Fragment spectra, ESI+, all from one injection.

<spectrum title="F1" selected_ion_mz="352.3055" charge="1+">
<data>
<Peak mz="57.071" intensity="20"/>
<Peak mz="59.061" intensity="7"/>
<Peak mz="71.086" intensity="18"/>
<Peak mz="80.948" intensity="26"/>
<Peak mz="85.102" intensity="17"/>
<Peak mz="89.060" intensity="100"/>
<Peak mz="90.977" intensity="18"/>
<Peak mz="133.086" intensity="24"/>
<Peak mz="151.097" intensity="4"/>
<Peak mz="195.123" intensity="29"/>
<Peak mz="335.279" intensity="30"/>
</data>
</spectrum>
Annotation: Tentatively 2-[2-[2-(2-decoxyethoxy)ethoxy]ethoxy]ethanol, CCCCCCCCCCOCCOCCOCCOCCO or a related isomer (C18H38O5, [M+NH4]+). Class: Organooxygen compounds. Retention time: 5.4 min.
Candidates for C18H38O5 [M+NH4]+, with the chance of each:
- 2-[2-[2-(2-decoxyethoxy)ethoxy]ethoxy]ethanol, CCCCCCCCCCOCCOCCOCCOCCO (62%)
- 2-[2-[2-[2-(8-methylnonoxy)ethoxy]ethoxy]ethoxy]ethanol, CC(C)CCCCCCCOCCOCCOCCOCCO (7%)
- other (31%)
Peaks:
- 335.279: C18H39O5+
- 195.123: C8H19O5+
- 151.097: C6H15O4+
- 85.102: C6H13+
- 71.086: C5H11+
- 57.071: C4H9+

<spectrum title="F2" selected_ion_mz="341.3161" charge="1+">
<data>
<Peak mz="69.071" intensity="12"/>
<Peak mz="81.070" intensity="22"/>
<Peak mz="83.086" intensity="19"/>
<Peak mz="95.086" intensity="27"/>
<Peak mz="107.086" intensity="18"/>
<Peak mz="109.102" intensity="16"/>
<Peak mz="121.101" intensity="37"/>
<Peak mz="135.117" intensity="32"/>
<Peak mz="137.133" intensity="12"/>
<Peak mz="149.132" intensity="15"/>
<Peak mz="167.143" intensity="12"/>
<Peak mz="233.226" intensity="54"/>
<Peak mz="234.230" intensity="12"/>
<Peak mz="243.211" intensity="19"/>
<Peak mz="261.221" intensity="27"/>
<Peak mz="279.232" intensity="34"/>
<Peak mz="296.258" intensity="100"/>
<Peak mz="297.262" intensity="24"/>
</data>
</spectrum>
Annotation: Ion formula probably C20H41N2O2+. This scan alone may not settle the call. Retention time: 5.5 min.
Candidates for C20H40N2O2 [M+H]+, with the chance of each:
- CC(C)CCC(CC(=O)NCCCN(C)C)C1CCOC(C)(C)C1 (20%)
- other (80%)
Peaks:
- 296.258: C18H34NO2+
- 233.226: C17H29+
- 167.143: C11H19O+
- 149.132: C11H17+
- 137.133: C10H17+
- 135.117: C10H15+
- 121.101: C9H13+
- 109.102: C8H13+
- 107.086: C8H11+
- 95.086: C7H11+
- 83.086: C6H11+
- 81.070: C6H9+
- 69.071: C5H9+

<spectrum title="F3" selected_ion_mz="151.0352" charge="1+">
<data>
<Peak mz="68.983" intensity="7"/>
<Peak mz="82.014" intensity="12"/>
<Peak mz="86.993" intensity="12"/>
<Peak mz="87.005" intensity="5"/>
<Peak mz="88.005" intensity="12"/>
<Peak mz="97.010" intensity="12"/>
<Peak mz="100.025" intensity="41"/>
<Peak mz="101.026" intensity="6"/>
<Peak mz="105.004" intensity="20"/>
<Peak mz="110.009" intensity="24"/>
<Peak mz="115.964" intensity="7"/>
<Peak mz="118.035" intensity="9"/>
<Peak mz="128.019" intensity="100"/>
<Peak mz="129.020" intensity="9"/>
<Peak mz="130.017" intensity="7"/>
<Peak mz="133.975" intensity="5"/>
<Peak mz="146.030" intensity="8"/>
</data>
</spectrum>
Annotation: Likely magnesium adduct ion: MgC5H7N2O2+. Retention time: 5.4 min.

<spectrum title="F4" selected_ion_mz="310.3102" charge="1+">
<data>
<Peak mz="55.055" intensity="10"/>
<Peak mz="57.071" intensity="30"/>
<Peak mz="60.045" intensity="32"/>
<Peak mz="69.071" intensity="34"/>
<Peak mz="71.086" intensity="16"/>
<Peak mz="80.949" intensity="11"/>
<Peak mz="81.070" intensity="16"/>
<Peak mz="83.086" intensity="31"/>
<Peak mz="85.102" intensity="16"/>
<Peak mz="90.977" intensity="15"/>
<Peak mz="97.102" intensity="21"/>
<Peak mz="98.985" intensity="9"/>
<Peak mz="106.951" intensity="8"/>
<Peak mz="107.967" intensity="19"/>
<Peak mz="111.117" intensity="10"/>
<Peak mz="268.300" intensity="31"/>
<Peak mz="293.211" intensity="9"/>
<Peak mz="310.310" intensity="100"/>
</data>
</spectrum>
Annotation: Ion C20H40NO+, likely [M+H]+ of C20H39NO; structure open. Retention time: 5.5 min.
Candidates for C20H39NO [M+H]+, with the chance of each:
- N-[(Z)-octadec-9-enyl]acetamide, CCCCCCCCC=CCCCCCCCCNC(C)=O (17%)
- other (83%)
Peaks:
- 310.310: C20H40NO+ precursor
- 268.300: C18H38N+
- 111.117: C8H15+
- 97.102: C7H13+
- 85.102: C6H13+
- 83.086: C6H11+
- 81.070: C6H9+
- 71.086: C5H11+
- 69.071: C5H9+
- 60.045: C2H6NO+
- 57.071: C4H9+
- 55.055: C4H7+

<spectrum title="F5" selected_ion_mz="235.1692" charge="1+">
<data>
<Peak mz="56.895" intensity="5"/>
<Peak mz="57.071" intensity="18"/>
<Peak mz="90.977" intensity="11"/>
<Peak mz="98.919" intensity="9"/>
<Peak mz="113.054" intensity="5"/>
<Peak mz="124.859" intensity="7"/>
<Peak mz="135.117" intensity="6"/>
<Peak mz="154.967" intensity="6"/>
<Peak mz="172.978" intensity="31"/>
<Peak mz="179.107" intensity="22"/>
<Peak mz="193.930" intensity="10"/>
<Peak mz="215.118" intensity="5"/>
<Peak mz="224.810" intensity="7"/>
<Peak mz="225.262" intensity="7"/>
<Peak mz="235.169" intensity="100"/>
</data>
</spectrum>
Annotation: [M+H]+ of C15H22O2, probably 3,5-Ditert-butyl-4-hydroxybenzaldehyde, CC(C)(C)c1cc(C=O)cc(C(C)(C)C)c1O. Retention time: 5.5 min.

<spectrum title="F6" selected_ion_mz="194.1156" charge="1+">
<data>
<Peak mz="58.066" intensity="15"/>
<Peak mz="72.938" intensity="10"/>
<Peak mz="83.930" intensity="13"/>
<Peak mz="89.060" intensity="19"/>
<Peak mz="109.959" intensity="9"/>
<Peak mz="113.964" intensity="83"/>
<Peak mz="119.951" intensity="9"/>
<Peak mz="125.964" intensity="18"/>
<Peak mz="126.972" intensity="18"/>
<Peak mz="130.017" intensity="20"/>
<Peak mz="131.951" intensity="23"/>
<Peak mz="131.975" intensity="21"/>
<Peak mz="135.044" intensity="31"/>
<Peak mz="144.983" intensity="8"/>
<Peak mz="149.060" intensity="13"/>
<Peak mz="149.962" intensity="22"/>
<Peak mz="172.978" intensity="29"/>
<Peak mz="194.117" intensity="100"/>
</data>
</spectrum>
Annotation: Likely inorganic or metal-containing ion. This scan alone may not settle the call. Retention time: 5.6 min.

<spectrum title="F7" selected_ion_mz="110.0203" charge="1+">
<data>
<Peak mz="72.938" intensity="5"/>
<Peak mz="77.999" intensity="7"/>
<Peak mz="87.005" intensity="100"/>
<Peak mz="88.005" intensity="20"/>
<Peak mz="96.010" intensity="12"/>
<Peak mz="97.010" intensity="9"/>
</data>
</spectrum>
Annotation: Likely magnesium adduct ion: MgC2H4N3O+. This scan alone may not settle the call. Retention time: 5.5 min.

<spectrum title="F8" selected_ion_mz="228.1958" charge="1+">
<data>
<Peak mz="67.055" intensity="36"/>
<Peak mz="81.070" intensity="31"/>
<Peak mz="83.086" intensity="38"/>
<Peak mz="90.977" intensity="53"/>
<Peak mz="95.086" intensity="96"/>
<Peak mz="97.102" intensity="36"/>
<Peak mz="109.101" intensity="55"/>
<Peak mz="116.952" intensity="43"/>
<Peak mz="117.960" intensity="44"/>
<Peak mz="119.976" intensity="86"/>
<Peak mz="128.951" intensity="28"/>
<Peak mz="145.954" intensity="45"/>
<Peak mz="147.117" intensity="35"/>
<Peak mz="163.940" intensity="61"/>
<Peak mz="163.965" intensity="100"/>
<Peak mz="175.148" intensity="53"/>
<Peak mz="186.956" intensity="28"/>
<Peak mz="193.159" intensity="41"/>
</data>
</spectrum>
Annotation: Ion formula probably C13H26NO2+. The call may need more than this one scan. Retention time: 5.6 min.

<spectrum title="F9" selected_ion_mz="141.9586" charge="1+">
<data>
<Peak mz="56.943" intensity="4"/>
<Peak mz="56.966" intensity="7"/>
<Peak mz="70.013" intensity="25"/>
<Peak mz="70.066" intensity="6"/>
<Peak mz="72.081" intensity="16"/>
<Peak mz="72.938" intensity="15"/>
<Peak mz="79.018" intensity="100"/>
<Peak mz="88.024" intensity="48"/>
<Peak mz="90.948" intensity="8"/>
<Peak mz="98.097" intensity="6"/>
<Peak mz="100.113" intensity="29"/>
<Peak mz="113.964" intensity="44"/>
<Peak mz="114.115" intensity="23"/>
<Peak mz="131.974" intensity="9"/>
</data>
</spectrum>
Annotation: Likely iron adduct ion: FeC3H4NO2+. This scan alone may not settle the call. Retention time: 5.3 min.

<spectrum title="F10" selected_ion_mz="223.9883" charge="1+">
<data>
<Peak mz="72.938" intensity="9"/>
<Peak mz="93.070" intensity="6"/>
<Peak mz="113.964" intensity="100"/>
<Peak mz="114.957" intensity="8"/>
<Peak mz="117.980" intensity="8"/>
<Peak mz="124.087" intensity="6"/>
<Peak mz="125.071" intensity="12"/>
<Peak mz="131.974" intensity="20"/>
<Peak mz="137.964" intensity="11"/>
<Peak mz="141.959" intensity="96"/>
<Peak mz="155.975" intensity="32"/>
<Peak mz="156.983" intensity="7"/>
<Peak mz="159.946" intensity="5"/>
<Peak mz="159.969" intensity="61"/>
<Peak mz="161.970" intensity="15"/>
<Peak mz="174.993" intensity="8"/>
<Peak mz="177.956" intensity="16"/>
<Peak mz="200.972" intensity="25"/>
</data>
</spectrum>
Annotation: Likely inorganic or metal-containing ion. Retention time: 5.4 min.

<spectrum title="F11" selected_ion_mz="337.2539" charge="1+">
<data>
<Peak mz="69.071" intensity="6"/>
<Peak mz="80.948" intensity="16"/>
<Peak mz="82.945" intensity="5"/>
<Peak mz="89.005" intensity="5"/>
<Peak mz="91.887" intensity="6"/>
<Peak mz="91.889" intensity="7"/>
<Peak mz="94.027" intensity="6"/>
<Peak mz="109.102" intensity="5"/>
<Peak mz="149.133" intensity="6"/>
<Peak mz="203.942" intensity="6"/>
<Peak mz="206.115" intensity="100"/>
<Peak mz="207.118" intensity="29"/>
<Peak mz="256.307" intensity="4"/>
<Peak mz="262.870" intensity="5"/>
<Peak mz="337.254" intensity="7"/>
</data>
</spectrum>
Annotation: By mass alone: 149.133 C11H17+, 69.071 C5H9+. Formula: undetermined. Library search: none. Retention time: 5.4 min.

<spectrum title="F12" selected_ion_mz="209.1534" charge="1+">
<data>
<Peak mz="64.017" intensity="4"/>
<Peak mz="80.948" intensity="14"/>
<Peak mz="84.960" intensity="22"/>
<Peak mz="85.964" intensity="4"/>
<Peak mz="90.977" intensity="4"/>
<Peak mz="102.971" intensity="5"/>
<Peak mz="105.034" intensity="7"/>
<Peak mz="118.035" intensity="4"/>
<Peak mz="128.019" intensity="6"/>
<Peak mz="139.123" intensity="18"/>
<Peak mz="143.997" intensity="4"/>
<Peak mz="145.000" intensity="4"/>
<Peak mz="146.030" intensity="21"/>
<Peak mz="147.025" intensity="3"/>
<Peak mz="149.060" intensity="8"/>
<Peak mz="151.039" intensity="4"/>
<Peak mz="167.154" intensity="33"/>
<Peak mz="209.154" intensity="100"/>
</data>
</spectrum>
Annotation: Ion formula probably C13H21O2+. This scan alone may not settle the call. Much of the strong signal is not assigned to this ion. Retention time: 5.4 min.

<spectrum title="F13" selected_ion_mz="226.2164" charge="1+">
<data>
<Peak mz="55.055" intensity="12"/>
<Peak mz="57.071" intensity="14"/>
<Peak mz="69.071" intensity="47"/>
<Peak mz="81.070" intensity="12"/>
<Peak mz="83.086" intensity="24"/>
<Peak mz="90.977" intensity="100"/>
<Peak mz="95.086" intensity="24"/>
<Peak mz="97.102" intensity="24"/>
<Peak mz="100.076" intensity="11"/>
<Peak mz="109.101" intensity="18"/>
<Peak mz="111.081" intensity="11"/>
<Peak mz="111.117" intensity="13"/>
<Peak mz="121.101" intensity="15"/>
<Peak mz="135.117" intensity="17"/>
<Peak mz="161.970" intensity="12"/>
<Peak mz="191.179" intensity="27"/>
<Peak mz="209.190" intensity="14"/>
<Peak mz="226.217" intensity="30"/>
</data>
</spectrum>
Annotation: The ion is C14H28NO+. Retention time: 5.4 min.
Peaks:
- 226.217: C14H28NO+ precursor
- 209.190: C14H25O+
- 191.179: C14H23+
- 121.101: C9H13+
- 111.117: C8H15+
- 111.081: C7H11O+
- 109.101: C8H13+
- 100.076: C5H10NO+
- 97.102: C7H13+
- 95.086: C7H11+
- 83.086: C6H11+
- 81.070: C6H9+
- 69.071: C5H9+
- 57.071: C4H9+
- 55.055: C4H7+

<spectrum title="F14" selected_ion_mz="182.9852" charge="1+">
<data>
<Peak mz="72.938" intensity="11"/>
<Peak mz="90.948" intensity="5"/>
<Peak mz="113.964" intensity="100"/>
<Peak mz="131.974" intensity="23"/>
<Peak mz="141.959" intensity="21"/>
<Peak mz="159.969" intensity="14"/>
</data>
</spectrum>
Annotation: Likely inorganic or metal-containing ion. Retention time: 5.4 min.

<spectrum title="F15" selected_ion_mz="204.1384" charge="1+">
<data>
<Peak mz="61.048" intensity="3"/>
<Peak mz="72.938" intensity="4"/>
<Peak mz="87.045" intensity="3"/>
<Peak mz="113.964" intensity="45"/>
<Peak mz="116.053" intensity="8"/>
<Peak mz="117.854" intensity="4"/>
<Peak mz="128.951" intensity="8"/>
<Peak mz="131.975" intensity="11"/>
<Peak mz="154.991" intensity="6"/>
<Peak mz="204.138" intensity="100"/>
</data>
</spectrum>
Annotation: Likely inorganic or metal-containing ion. Retention time: 5.4 min.

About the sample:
Mass spectrometer: Q Exactive
Study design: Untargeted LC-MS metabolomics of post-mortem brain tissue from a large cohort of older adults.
Sample metadata: run type: blank
Project: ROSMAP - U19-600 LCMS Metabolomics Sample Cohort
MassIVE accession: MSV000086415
